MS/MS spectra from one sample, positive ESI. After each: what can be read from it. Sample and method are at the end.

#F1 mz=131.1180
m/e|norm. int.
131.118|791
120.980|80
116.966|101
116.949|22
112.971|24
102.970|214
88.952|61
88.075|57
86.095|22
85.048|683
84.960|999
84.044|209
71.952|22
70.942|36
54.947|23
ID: Reads as inorganic or metal-containing ion. A better scan would help confirm this. Observed at 1.3 min.

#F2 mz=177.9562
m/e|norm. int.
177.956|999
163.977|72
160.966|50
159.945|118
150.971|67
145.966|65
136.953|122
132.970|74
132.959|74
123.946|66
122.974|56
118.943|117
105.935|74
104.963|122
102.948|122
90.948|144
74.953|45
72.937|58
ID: Reads as inorganic or metal-containing ion. Observed at 1.3 min.

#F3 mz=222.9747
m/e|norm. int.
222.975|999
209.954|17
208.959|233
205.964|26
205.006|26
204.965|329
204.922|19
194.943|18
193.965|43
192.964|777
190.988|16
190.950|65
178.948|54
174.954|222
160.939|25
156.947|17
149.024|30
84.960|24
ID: Reads as inorganic or metal-containing ion. Observed at 1.3 min.

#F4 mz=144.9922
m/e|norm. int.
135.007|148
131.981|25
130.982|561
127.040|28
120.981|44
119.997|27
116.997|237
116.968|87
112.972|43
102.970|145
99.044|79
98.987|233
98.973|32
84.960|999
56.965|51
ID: Reads as inorganic or metal-containing ion. Observed at 1.3 min.

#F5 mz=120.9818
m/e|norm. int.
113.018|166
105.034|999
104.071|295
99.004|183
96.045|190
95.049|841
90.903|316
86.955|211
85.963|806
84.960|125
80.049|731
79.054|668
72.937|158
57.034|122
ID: Losses from the precursor: 2 H2O to 84.960. Observed at 1.3 min.

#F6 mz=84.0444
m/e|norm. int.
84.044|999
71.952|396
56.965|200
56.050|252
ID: The ion is C4H6NO+. Another ion of the same compound would help confirm this. Observed at 1.3 min.

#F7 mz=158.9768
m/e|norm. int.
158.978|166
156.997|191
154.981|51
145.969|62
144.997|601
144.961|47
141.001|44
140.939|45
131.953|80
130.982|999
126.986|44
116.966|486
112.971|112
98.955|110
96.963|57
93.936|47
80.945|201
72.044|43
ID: Reads as inorganic or metal-containing ion. Observed at 1.3 min.

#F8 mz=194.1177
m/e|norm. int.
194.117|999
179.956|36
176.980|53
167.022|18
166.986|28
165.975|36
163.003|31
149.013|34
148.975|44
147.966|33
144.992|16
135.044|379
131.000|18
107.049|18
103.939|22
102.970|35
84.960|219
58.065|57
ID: C11H16NO2+; most likely C11H15NO2 as [M+H]+. No structure assigned. A better scan would help confirm this. Observed at 1.3 min.
Peaks:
- 58.065 C3H8N+ loss of C8H8O2
- 107.049 C7H7O+ loss of C4H9NO
- 135.044 C8H7O2+ loss of C3H9N
- 194.117 C11H16NO2+ precursor
Candidates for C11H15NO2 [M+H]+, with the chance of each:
- 1,3-Benzodioxolylbutanamine, CCC(N)Cc1ccc2c(c1)OCO2: 0.07
- CNC(C)Cc1cccc(C(=O)O)c1 (in silico): 0.03
- none of these: 0.90

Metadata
Sample origin: Mus musculus
Mass spectrometer: Q Exactive HF
Material: pancreatic islets
Project: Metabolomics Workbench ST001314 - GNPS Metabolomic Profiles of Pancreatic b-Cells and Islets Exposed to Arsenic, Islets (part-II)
